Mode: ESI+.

Spectrum(id="F1", parentMz=355.1137, z="1+", mz_array=np.array([275.1028, 291.0970, 293.1135, 309.1079, 311.1210, 319.0919, 337.1021, 337.1364, 355.1132]), intensity_array=np.array([5, 7, 5, 8, 3, 12, 87, 5, 100]), ion=["", "C14H15N2O5+", "", "C14H17N2O6+", "", "C15H15N2O6+", "C15H17N2O7+", "", "C15H19N2O8+ (precursor)"])
Call: Likely formula C15H18N2O8 ([M+H]+, ion C15H19N2O8+). It comes off at 0.9 min.
Ranked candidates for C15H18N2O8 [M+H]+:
- 0.08 O=C(O)CCCC(NC=CC1=CC(C(=O)O)=NC(C(=O)O)C1)C(=O)O (in silico)
- 0.04 Nc1c(CC(=O)O)c(N)c(CC(=O)O)c(CC(=O)O)c1CCC(=O)O
- 0.03 Nc1c(CCC(=O)O)c(CC(=O)O)c(N)c(CC(=O)O)c1CC(=O)O
- 0.85 something else

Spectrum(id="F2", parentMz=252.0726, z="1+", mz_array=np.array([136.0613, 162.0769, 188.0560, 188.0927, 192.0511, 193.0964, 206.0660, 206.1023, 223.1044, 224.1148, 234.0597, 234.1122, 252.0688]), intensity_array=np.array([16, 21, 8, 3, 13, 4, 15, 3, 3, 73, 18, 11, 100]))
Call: Neutral losses: CH2O2 to 206.0660, C2H4O2 to 192.0511, CH2O2 + H2O to 188.0560. Fragments with one fitting formula: 162.0769 C7H8N5+, 136.0613 C5H6N5+. Commonly read as 136.0613 (protonated adenine), though other structures fit. It comes off at 0.9 min.

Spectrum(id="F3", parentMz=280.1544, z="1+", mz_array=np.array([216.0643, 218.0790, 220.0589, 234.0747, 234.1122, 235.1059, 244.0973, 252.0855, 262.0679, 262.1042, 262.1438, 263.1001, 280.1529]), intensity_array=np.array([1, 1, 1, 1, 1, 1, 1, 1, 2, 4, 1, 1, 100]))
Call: Tentative composition C15H22NO4+. This scan alone may not settle the call. It comes off at 1.2 min.

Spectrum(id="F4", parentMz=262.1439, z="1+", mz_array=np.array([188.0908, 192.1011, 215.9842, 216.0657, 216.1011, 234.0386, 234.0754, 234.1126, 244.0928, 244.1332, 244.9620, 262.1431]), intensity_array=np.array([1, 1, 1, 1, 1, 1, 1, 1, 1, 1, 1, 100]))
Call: Reads as calcium adduct ion (CaC9H24N3O3+). It comes off at 1.4 min.

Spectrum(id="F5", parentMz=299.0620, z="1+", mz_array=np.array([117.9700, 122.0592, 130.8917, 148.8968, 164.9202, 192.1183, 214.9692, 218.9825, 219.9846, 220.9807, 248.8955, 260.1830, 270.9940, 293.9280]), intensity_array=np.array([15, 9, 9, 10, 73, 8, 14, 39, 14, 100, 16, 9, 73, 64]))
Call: Reads as inorganic or metal-containing ion. It comes off at 0.6 min.

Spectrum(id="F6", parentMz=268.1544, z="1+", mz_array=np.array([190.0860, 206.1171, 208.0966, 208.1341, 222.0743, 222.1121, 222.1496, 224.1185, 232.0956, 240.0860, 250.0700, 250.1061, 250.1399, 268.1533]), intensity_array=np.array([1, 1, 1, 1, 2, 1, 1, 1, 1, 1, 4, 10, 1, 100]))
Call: Tentative composition C14H22NO4+. This ion alone may not settle the call. It comes off at 1.5 min.

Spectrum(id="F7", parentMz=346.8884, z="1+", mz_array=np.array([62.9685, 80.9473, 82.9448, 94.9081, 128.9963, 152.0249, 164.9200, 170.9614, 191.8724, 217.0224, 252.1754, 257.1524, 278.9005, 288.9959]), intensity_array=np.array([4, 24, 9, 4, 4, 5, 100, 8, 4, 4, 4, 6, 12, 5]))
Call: Reads as inorganic or metal-containing ion. It comes off at 0.6 min.

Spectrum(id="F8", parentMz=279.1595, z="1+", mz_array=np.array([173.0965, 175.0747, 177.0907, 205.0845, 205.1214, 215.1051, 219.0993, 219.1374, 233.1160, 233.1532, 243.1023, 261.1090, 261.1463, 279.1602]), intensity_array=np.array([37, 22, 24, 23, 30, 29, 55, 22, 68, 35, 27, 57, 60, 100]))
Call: Composition C16H23O4+; not identified further. It comes off at 0.5 min.

Spectrum(id="F9", parentMz=339.1190, z="1+", mz_array=np.array([275.1036, 276.0862, 277.1165, 279.0977, 293.0780, 293.1127, 294.0979, 295.1291, 303.0961, 304.0809, 321.1075, 321.1448, 322.0911, 339.1179]), intensity_array=np.array([5, 3, 6, 5, 3, 13, 3, 3, 7, 3, 43, 10, 6, 100]), ion=["", "C14H14NO5+", "C14H17N2O4+", "", "", "C14H17N2O5+", "", "", "C15H15N2O5+", "C15H14NO6+", "C15H17N2O6+", "", "C15H16NO7+", "C15H19N2O7+ (precursor)"])
Call: Likely formula C15H18N2O7 ([M+H]+, ion C15H19N2O7+). It comes off at 1.3 min.

Spectrum(id="F10", parentMz=221.0923, z="1+", mz_array=np.array([130.0647, 158.0596, 175.0861, 204.0650, 221.0921]), intensity_array=np.array([4, 9, 100, 5, 48]), ion=["", "C10H8NO+", "C10H11N2O+", "C11H10NO3+", "C11H13N2O3+ (precursor)"])
Call: Tentatively Oxindolylalanine, NC(CC1C(=O)Nc2ccccc21)C(=O)O (C11H12N2O3, [M+H]+). It comes off at 1.4 min.
Ranked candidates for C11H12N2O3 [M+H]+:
- 0.64 Oxindolylalanine, NC(CC1C(=O)Nc2ccccc21)C(=O)O
- 0.04 O=C(O)C1CC2c3ccccc3NOC2N1
- 0.04 2-(3-amino-2-oxo-3,4-dihydro-1H-quinolin-4-yl)acetic acid, NC1C(=O)Nc2ccccc2C1CC(=O)O
- 0.03 O=C(O)C1CC2(O)c3ccccc3NC2N1
- 0.25 something else

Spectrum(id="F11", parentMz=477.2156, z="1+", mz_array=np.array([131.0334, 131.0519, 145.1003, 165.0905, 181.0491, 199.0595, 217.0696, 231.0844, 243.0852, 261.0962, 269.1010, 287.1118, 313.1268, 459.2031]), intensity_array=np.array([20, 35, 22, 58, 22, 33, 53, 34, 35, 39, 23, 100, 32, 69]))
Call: Neutral losses: H2O to 459.2031. Fragments with one fitting formula: 165.0905 C10H13O2+, 145.1003 C11H13+, 131.0334 C5H7O4+. Candidate ion formulas, none certain: C22H37O9S+ (91% of fragment height). It comes off at 0.9 min.

Spectrum(id="F12", parentMz=311.1238, z="1+", mz_array=np.array([136.0752, 165.0539, 182.0804, 247.1087, 251.1019, 265.1183, 266.1009, 267.1318, 275.1012, 293.0774, 293.1123, 293.1603, 294.0965, 311.1233]), intensity_array=np.array([6, 6, 7, 4, 4, 11, 4, 5, 6, 7, 36, 9, 9, 100]), ion=["C8H10NO+", "C9H9O3+", "C9H12NO3+", "", "C12H15N2O4+", "", "C13H16NO5+", "", "C14H15N2O4+", "", "C14H17N2O5+", "", "C14H16NO6+", "C14H19N2O6+ (precursor)"])
Call: [M+H]+ of C14H18N2O6; a weak lead is NC(=O)CCC(NC(Cc1ccc(O)cc1)C(=O)O)C(=O)O or something close to it. It comes off at 1.4 min.
Ranked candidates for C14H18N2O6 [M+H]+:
- 0.37 NC(=O)CCC(NC(Cc1ccc(O)cc1)C(=O)O)C(=O)O
- 0.03 Glutamyltyrosine, NC(CCC(=O)NC(Cc1ccc(O)cc1)C(=O)O)C(=O)O
- 0.60 something else

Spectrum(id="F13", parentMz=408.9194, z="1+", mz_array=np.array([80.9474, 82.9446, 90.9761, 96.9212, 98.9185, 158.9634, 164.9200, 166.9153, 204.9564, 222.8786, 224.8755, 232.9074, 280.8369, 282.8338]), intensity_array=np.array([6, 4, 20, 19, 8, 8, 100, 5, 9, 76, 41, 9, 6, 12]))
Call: Reads as inorganic or metal-containing ion. It comes off at 0.6 min.

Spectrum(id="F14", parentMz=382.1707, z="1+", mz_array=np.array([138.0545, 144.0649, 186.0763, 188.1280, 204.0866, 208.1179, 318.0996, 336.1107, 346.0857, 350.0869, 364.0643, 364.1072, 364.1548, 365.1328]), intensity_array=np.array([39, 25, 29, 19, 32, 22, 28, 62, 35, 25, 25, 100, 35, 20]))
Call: Tentative composition C15H28NO10+. It comes off at 1.0 min.

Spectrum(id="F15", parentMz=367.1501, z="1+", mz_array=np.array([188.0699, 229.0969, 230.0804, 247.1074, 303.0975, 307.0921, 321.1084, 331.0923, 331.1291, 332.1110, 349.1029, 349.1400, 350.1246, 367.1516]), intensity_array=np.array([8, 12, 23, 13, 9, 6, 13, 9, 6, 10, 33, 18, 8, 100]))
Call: Neutral losses: H2O + NH3 to 332.1110. It comes off at 1.2 min.

Spectrum(id="F16", parentMz=197.1175, z="1+", mz_array=np.array([107.0852, 115.9622, 123.0800, 126.9267, 133.1006, 135.1161, 137.0590, 151.0750, 161.0954, 169.0627, 169.1001, 179.0696, 179.1061, 197.1164]), intensity_array=np.array([5, 5, 9, 5, 5, 16, 10, 9, 11, 7, 5, 12, 68, 100]), ion=["C8H11+", "", "C8H11O+", "", "C10H13+", "C10H15+", "C8H9O2+", "C9H11O2+", "C11H13O+", "", "", "", "C11H15O2+", "C11H17O3+ (precursor)"])
Call: Tentatively Loliolide, CC1(C)CC(O)CC2(C)OC(=O)C=C12 (C11H16O3, [M+H]+). It comes off at 0.4 min.
Ranked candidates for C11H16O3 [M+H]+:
- 0.59 Loliolide, CC1(C)CC(O)CC2(C)OC(=O)C=C12
- 0.41 something else

Spectrum(id="F17", parentMz=181.0860, z="1+", mz_array=np.array([93.0698, 107.0853, 121.0645, 121.1009, 135.0439, 135.0800, 135.1165, 139.0756, 153.0544, 153.0909, 163.0388, 163.0752, 163.1113, 181.0859]), intensity_array=np.array([8, 8, 7, 7, 8, 17, 8, 9, 9, 7, 11, 9, 12, 100]), ion=["C7H9+", "C8H11+", "C8H9O+", "", "C8H7O2+", "C9H11O+", "", "C8H11O2+", "C8H9O3+", "C9H13O2+", "", "C10H11O2+", "", "C10H13O3+ (precursor)"])
Call: Likely formula C10H12O3 ([M+H]+, ion C10H13O3+). It comes off at 0.4 min.
Ranked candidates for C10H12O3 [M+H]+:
- 0.11 COc1ccc(CCC(=O)O)cc1
- 0.89 something else

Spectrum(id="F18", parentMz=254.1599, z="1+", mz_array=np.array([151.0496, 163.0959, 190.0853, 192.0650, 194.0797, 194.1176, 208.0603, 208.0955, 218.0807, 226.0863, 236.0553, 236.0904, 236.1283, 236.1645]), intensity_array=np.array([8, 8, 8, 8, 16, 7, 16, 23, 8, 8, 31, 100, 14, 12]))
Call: Composition C10H24NO6+; not identified further. This scan alone may not settle the call. It comes off at 1.5 min.

Spectrum(id="F19", parentMz=285.1443, z="1+", mz_array=np.array([197.0915, 225.1227, 226.1305, 239.1026, 239.1380, 249.1227, 252.1098, 253.1158, 267.1334, 270.1203, 271.1236, 285.1436]), intensity_array=np.array([2, 1, 2, 2, 3, 1, 3, 1, 1, 14, 1, 100]), ion=["C9H13N2O3+", "C11H17N2O3+ (*N=C1CC(O)(CO)CC(NC=CC)=C1OC)", "C11H18N2O3+•", "C11H15N2O4+", "C12H19N2O3+", "C13H17N2O3+", "C12H16N2O4+•", "", "C13H19N2O4+", "C12H18N2O5+•", "", "C13H21N2O5+ (precursor)"])
Call: [M+H]+ of C13H20N2O5, probably Palythene, CC=CNC1=C(OC)C(=NCC(=O)O)CC(O)(CO)C1. It comes off at 0.8 min.
Ranked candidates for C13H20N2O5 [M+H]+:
- 0.74 Palythene, CC=CNC1=C(OC)C(=NCC(=O)O)CC(O)(CO)C1
- 0.26 something else

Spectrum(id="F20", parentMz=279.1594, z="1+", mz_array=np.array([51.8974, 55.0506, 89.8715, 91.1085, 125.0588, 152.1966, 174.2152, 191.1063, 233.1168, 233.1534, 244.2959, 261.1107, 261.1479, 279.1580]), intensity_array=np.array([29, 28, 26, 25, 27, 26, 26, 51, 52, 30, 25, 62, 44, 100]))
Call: Tentative composition C16H23O4+. It comes off at 0.1 min.

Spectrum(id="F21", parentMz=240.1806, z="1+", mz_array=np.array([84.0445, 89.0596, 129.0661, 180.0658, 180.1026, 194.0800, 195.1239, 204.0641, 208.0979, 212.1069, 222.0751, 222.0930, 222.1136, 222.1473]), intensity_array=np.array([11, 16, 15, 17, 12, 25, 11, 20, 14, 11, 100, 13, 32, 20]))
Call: Composition C10H26NO5+; not identified further. This scan alone may not settle the call. It comes off at 1.0 min.

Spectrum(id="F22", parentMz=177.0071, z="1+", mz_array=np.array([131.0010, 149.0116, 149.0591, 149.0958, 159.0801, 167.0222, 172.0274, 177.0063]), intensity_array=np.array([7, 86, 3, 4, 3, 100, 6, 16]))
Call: Reads as metal adduct ion. It comes off at 0.8 min.

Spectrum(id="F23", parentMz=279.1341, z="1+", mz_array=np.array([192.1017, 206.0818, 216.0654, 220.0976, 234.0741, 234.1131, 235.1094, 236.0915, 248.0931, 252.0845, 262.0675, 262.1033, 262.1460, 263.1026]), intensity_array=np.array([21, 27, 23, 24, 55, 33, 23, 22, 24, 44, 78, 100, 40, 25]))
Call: Unknown. It comes off at 1.2 min.

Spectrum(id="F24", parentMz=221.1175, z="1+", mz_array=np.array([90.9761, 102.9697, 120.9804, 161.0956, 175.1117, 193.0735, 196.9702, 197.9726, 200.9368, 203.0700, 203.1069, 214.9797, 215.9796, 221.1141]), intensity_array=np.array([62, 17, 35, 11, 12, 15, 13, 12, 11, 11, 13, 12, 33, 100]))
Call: Neutral losses: H2O to 203.1069, CH2O2 to 175.1117, C2H4O2 to 161.0956. It comes off at 0.5 min.

Spectrum(id="F25", parentMz=328.2332, z="1+", mz_array=np.array([89.0592, 90.0625, 107.0697, 133.0853, 140.1060, 158.1169, 176.1277, 177.1118, 195.1221, 239.1480, 264.0847, 283.1740, 310.0899, 310.1285]), intensity_array=np.array([74, 7, 8, 100, 9, 29, 18, 32, 6, 9, 8, 85, 15, 7]), ion=["C4H9O2+", "", "C4H11O3+", "C6H13O3+", "", "C8H16NO2+", "C8H18NO3+", "C8H17O4+", "C8H19O5+", "C10H23O6+", "", "C12H27O7+", "", ""])
Call: Tentative composition C14H34NO7+. It comes off at 0.7 min.

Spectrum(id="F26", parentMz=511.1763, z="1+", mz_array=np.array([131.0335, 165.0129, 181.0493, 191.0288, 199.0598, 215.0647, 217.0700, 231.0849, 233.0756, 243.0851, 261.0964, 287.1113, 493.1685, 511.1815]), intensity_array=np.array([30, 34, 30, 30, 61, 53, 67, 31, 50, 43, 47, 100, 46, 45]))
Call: Fragments with one fitting formula: 131.0335 C5H7O4+. It comes off at 1.3 min.

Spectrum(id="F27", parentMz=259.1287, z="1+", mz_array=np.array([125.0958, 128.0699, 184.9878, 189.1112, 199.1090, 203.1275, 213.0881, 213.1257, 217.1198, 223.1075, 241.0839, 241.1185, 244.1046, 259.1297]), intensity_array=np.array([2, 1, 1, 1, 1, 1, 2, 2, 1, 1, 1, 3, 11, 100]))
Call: Neutral losses: H2O to 241.1185, 2 H2O to 223.1075. Candidate ion formulas, none certain: C11H19N2O5+ (42% of fragment height). The first would be C11H18N2O5 as [M+H]+. Under C11H19N2O5+: fragments: 223.1075 C11H15N2O3+, 203.1275 C10H19O4+, 189.1112 C9H17O4+, 128.0699 C6H10NO2+, 125.0958 C8H13O+. It comes off at 0.9 min.

Spectrum(id="F28", parentMz=239.1489, z="1+", mz_array=np.array([89.0592, 107.0700, 133.0854, 151.0959, 165.0908, 177.1118, 179.0698, 179.1070, 193.0855, 193.1219, 195.1235, 203.1066, 221.1143, 239.1467]), intensity_array=np.array([100, 10, 66, 7, 3, 7, 4, 6, 3, 4, 6, 3, 6, 21]), ion=["C4H9O2+", "C4H11O3+", "C6H13O3+", "C6H15O4+", "", "C8H17O4+", "", "", "", "", "", "", "", "C10H23O6+ (precursor)"])
Call: [M+H]+ of C10H22O6; probably pentaethylene glycol, OCCOCCOCCOCCOCCO or a near isomer. It comes off at 0.8 min.
Ranked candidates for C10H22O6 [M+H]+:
- 0.49 pentaethylene glycol, OCCOCCOCCOCCOCCO
- 0.51 something else

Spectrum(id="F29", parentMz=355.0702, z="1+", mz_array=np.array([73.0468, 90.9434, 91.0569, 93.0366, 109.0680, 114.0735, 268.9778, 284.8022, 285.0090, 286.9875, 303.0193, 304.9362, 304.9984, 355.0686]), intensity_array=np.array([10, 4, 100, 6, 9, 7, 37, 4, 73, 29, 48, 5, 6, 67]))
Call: Reads as siloxane background ion. This scan alone may not settle the call. It comes off at 0.5 min.

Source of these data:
Source given for the study: environmental samples
MS platform: LTQ Orbitrap Elite
Run details: site: Border Field; extract: PPL solid-phase extraction; latitude and longitude as deposited: 32.54 N, 117.13 W; material: seawater or river water; setting: surf zone; method: LC-MS/MS positive mode, LTQ Orbitrap Elite
Title: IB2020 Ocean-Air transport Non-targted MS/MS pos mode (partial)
